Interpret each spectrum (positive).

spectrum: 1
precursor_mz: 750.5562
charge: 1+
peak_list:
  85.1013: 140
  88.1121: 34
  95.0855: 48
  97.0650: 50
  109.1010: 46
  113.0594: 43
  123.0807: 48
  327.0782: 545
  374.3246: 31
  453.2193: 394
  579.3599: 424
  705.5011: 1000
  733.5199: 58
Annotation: Losses from the precursor: C2H7N to 705.5011. Low-mass fragments fit 85.1013 C6H13+. RT = 7.6 min

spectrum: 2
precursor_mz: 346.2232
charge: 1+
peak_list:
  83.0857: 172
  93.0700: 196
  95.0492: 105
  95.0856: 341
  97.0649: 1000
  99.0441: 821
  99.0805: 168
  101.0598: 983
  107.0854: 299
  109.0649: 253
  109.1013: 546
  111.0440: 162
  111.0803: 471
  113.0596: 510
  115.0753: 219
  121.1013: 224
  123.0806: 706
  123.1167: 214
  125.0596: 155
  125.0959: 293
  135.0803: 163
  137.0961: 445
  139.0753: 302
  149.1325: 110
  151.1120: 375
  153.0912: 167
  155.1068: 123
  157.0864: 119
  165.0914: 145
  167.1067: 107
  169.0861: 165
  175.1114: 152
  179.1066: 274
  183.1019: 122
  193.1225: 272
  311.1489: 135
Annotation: Ion C17H32NO6+, likely [M+NH4]+ of C17H28O6; structure open. RT = 7.6 min.
Assigned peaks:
  183.1019 C10H15O3+
  179.1066 C11H15O2+
  175.1114 C12H15O+
  169.0861 C9H13O3+
  167.1067 C10H15O2+
  165.0914 C10H13O2+
  157.0864 C8H13O3+
  155.1068 C9H15O2+
  153.0912 C9H13O2+
  151.1120 C10H15O+
  149.1325 C11H17+
  139.0753 C8H11O2+
  137.0961 C9H13O+
  135.0803 C9H11O+
  125.0959 C8H13O+
  125.0596 C7H9O2+
  123.1167 C9H15+
  121.1013 C9H13+
  115.0753 C6H11O2+
  113.0596 C6H9O2+
  111.0803 C7H11O+
  111.0440 C6H7O2+
  109.1013 C8H13+
  109.0649 C7H9O+
  107.0854 C8H11+
  101.0598 C5H9O2+
  99.0805 C6H11O+
  99.0441 C5H7O2+
  97.0649 C6H9O+
  95.0856 C7H11+
  95.0492 C6H7O+
  93.0700 C7H9+
  83.0857 C6H11+

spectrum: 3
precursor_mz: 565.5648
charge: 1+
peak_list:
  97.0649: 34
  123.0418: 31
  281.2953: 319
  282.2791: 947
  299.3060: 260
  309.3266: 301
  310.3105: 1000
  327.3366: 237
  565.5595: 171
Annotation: [M+H]+ of C36H72N2O2; probably N-[2-(hexadecanoylamino)ethyl]octadecanamide, CCCCCCCCCCCCCCCCCC(=O)NCCNC(=O)CCCCCCCCCCCCCCC or a near isomer. RT = 7.6 min.
Ranked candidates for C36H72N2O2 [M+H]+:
  N-[2-(hexadecanoylamino)ethyl]octadecanamide, CCCCCCCCCCCCCCCCCC(=O)NCCNC(=O)CCCCCCCCCCCCCCC: 0.73
  not listed: 0.27
Assigned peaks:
  327.3366 C20H43N2O+
  310.3105 C20H40NO+
  309.3266 C20H41N2+
  299.3060 C18H39N2O+
  282.2791 C18H36NO+
  281.2953 C18H37N2+

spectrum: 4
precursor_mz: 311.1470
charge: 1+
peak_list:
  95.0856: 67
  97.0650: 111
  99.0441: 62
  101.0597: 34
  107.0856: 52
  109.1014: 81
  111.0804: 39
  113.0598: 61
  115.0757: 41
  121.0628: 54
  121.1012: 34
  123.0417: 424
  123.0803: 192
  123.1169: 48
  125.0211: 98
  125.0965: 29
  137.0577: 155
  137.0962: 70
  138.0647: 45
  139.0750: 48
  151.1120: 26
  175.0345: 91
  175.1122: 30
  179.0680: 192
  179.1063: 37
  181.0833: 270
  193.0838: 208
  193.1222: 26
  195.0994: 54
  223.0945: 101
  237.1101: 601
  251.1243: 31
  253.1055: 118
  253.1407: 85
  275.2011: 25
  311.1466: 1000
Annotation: Ion C14H24NaO6+, likely [M+Na]+ of C14H24O6; structure open. RT = 7.6 min.
Assigned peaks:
  311.1466 C14H24NaO6+ (precursor)
  253.1407 C12H22NaO4+
  253.1055 C11H18NaO5+
  251.1243 C12H20NaO4+
  237.1101 C11H18NaO4+
  223.0945 C10H16NaO4+
  195.0994 C9H16NaO3+
  193.1222 C12H17O2+
  193.0838 C9H14NaO3+
  181.0833 C8H14NaO3+
  179.1063 C11H15O2+
  179.0680 C8H12NaO3+
  175.1122 C12H15O+
  151.1120 C10H15O+
  139.0750 C8H11O2+
  137.0962 C9H13O+
  137.0577 C6H10NaO2+
  125.0965 C8H13O+
  125.0211 C4H6NaO3+
  123.1169 C9H15+
  123.0417 C5H8NaO2+
  121.1012 C9H13+
  121.0628 C6H10NaO+
  115.0757 C6H11O2+
  113.0598 C6H9O2+
  111.0804 C7H11O+
  109.1014 C8H13+
  107.0856 C8H11+
  101.0597 C5H9O2+
  99.0441 C5H7O2+
  97.0650 C6H9O+
  95.0856 C7H11+

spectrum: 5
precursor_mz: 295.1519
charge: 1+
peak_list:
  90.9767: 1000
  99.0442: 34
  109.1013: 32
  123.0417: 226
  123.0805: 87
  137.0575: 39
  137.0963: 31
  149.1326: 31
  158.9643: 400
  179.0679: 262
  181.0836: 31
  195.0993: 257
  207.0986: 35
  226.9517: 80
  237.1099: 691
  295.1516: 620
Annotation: Ion formula probably C14H24NaO5+. RT = 7.6 min.
Assigned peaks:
  295.1516 C14H24NaO5+ (precursor)
  237.1099 C11H18NaO4+
  195.0993 C9H16NaO3+
  179.0679 C8H12NaO3+
  123.0417 C5H8NaO2+

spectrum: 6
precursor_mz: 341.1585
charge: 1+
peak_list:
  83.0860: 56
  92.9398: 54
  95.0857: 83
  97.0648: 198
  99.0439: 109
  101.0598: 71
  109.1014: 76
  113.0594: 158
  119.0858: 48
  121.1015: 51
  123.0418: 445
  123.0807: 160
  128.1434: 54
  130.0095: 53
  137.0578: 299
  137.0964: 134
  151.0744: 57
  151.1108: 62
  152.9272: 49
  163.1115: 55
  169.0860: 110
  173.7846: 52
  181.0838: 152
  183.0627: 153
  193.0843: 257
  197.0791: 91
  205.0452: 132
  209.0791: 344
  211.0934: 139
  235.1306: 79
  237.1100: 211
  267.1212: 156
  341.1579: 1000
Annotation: Ion C15H26NaO7+, likely [M+Na]+ of C15H26O7; structure open. RT = 7.6 min.
Assigned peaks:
  341.1579 C15H26NaO7+ (precursor)
  267.1212 C12H20NaO5+
  237.1100 C11H18NaO4+
  235.1306 C12H20NaO3+
  211.0934 C9H16NaO4+
  209.0791 C9H14NaO4+
  197.0791 C8H14NaO4+
  193.0843 C9H14NaO3+
  183.0627 C7H12NaO4+
  181.0838 C8H14NaO3+
  169.0860 C9H13O3+
  163.1115 C11H15O+
  137.0964 C9H13O+
  137.0578 C6H10NaO2+
  123.0418 C5H8NaO2+
  121.1015 C9H13+
  119.0858 C9H11+
  113.0594 C6H9O2+
  109.1014 C8H13+
  101.0598 C5H9O2+
  99.0439 C5H7O2+
  97.0648 C6H9O+
  95.0857 C7H11+
  83.0860 C6H11+

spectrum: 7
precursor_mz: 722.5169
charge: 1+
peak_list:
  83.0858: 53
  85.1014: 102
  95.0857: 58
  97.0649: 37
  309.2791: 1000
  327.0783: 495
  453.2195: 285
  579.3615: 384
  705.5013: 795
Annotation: Low-mass fragments fit 95.0857 C7H11+, 85.1014 C6H13+, 83.0858 C6H11+. RT = 7.7 min

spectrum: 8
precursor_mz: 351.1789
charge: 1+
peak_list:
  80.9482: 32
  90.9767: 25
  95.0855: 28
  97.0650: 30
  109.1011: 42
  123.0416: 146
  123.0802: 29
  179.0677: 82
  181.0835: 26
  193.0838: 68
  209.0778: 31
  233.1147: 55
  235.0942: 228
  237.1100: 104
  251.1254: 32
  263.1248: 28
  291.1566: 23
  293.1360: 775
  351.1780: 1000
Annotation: Ion C17H28NaO6+, likely [M+Na]+ of C17H28O6; structure open. RT = 7.7 min.
Assigned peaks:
  351.1780 C17H28NaO6+ (precursor)
  293.1360 C14H22NaO5+
  251.1254 C12H20NaO4+
  237.1100 C11H18NaO4+
  235.0942 C11H16NaO4+
  233.1147 C12H18NaO3+
  193.0838 C9H14NaO3+
  179.0677 C8H12NaO3+
  123.0416 C5H8NaO2+
  109.1011 C8H13+

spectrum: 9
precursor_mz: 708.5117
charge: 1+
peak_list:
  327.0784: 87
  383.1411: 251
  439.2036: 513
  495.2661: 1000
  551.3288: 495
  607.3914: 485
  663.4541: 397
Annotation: Ranked ion formulas (unconfirmed): C44H71NO4P+, score 0.12. Losses from the precursor: C2H7N to 663.4541. RT = 7.7 min

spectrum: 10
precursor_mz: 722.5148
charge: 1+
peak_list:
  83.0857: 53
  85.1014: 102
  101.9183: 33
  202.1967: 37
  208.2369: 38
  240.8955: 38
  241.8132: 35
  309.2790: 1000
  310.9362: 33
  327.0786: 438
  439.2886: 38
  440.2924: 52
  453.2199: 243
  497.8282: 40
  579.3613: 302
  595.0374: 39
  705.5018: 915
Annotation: Low-mass fragments fit 85.1014 C6H13+, 83.0857 C6H11+. RT = 7.7 min

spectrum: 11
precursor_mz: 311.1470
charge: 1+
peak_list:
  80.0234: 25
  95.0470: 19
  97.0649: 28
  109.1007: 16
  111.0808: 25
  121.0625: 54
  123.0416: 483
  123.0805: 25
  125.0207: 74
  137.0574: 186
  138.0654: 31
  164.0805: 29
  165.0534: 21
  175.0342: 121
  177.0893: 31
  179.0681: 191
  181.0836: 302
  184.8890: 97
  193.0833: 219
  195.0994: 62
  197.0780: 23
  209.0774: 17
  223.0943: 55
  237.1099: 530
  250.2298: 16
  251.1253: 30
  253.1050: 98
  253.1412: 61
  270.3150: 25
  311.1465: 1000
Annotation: Ion C14H24NaO6+, likely [M+Na]+ of C14H24O6; structure open. RT = 7.7 min.
Assigned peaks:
  311.1465 C14H24NaO6+ (precursor)
  253.1412 C12H22NaO4+
  253.1050 C11H18NaO5+
  251.1253 C12H20NaO4+
  237.1099 C11H18NaO4+
  223.0943 C10H16NaO4+
  197.0780 C8H14NaO4+
  195.0994 C9H16NaO3+
  193.0833 C9H14NaO3+
  181.0836 C8H14NaO3+
  179.0681 C8H12NaO3+
  177.0893 C9H14NaO2+
  137.0574 C6H10NaO2+
  125.0207 C4H6NaO3+
  123.0416 C5H8NaO2+
  121.0625 C6H10NaO+
  111.0808 C7H11O+
  97.0649 C6H9O+

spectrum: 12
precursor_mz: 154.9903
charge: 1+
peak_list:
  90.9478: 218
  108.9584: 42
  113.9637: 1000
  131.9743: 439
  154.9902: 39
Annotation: Reads as inorganic or metal-containing ion. RT = 7.8 min

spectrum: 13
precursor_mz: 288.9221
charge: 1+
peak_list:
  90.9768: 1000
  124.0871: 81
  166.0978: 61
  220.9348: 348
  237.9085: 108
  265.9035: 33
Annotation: Reads as inorganic or metal-containing ion. RT = 7.8 min

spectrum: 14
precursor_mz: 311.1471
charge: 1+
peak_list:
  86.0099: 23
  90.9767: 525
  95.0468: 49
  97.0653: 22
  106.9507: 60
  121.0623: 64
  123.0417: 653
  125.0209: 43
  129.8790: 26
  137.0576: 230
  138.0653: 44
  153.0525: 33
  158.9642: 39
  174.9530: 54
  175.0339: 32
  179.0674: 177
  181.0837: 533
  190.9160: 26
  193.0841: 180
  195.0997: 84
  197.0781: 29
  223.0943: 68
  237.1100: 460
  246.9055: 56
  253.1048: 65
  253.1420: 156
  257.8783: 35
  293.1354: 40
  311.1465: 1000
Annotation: Ion C14H24NaO6+, likely [M+Na]+ of C14H24O6; structure open. RT = 7.8 min.
Assigned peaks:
  311.1465 C14H24NaO6+ (precursor)
  293.1354 C14H22NaO5+
  253.1420 C12H22NaO4+
  253.1048 C11H18NaO5+
  237.1100 C11H18NaO4+
  223.0943 C10H16NaO4+
  197.0781 C8H14NaO4+
  195.0997 C9H16NaO3+
  193.0841 C9H14NaO3+
  181.0837 C8H14NaO3+
  179.0674 C8H12NaO3+
  153.0525 C6H10NaO3+
  137.0576 C6H10NaO2+
  125.0209 C4H6NaO3+
  123.0417 C5H8NaO2+
  121.0623 C6H10NaO+
  95.0468 C4H8NaO+

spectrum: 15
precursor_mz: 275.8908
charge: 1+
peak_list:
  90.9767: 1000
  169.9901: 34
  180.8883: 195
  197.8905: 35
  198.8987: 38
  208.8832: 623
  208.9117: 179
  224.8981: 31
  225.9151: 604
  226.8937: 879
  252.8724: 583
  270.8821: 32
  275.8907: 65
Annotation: Reads as inorganic or metal-containing ion. RT = 7.8 min

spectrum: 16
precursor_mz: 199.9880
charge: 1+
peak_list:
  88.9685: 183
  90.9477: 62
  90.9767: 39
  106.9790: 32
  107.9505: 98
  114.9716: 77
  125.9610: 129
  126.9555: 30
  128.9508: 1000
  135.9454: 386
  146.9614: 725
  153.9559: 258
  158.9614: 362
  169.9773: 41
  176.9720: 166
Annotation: Reads as inorganic or metal-containing ion. RT = 7.8 min

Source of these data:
Organism or sample type: Marinobacter
Acquired on: Q Exactive
Preparation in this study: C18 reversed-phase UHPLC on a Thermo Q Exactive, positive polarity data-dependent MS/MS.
Treatment: iron 3 mM
Title: Bacterial inhibitory zone exp 20190118
